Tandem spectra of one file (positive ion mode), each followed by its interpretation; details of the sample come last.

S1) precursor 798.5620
184.0733	100	C5H15NO4P+
314.8578	8
546.0507	7
589.8077	8
Ion C44H81NO9P+, likely [M+H]+ of C44H80NO9P; structure open. Likely class: Glycerophospholipids. (p = 0.82). It comes off at 21.8 min. Collision energy 25.

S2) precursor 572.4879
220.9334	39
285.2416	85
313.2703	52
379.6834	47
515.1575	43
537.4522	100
Ion C33H66NO6+, likely [M+NH4]+ of C33H62O6; structure open. It comes off at 22.2 min. Collision energy 25.

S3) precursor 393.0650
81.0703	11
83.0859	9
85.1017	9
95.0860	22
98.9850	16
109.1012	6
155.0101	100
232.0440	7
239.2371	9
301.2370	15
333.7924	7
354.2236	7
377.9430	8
Tentative formulas, best first: C18H19O6P2+ (score 0.23, explains 69%). Small ions: 109.1012 C8H13+, 95.0860 C7H11+, 85.1017 C6H13+, 83.0859 C6H11+, 81.0703 C6H9+. It comes off at 21.8 min. Collision energy 25.

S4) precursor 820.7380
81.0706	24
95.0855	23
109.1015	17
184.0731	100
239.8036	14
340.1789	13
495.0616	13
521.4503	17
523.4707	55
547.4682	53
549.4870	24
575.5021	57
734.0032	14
Small ions: 109.1015 C8H13+, 95.0855 C7H11+, 81.0706 C6H9+. It comes off at 21.9 min. Collision energy 25.

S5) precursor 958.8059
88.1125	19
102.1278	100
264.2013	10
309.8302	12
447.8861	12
Small ions: 102.1278 C6H16N+, 88.1125 C5H14N+. The spectrum may be mixed. It comes off at 22.0 min. Collision energy 25.

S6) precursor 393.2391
81.0703	12	C6H9+
83.0858	8	C6H11+
85.1015	6	C6H13+
95.0855	17	C7H11+
95.8989	5
98.9844	10	H4O4P+
109.1012	7	C8H13+
123.1163	7	C9H15+
155.0100	100	C3H8O5P+
239.2346	9
301.2314	9
308.9005	7
Best ion formula, uncertain: C19H38O6P+. Likely class: Glycerophospholipids. (p = 0.86). It comes off at 22.1 min. Collision energy 25.
Structure candidates for C19H37O6P [M+H]+, most likely first: CPA(16:0/0:0), CCCCCCCCCCCCCCCC(=O)OCC1COP(=O)(O)O1, p=0.44; something else, p=0.56

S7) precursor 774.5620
184.0728	100	C5H15NO4P+
285.8739	8
301.2071	13
301.2468	14
477.3534	7
752.3958	7
Likely the lipid PC 34:2;O (C42H80NO9P, [M+H]+). (p = 0.81). It comes off at 22.4 min. Collision energy 25.

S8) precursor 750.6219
88.1124	100
95.0857	12	C7H11+
105.0425	8
172.0029	9
301.2201	12
453.3578	11	C27H49O5+
477.3532	23
575.4989	15
Best ion formula, uncertain: C45H84NO7+. (p = 0.79). It comes off at 22.4 min. Collision energy 25.

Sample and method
Species: Mus musculus
MS platform: Thermo Q Exactive Plus Orbitrap
Treatment: 24 h fasting, no NAC
Method: positive mode, reversed phase C18
Material: liver
Genotype: wild type
Sample: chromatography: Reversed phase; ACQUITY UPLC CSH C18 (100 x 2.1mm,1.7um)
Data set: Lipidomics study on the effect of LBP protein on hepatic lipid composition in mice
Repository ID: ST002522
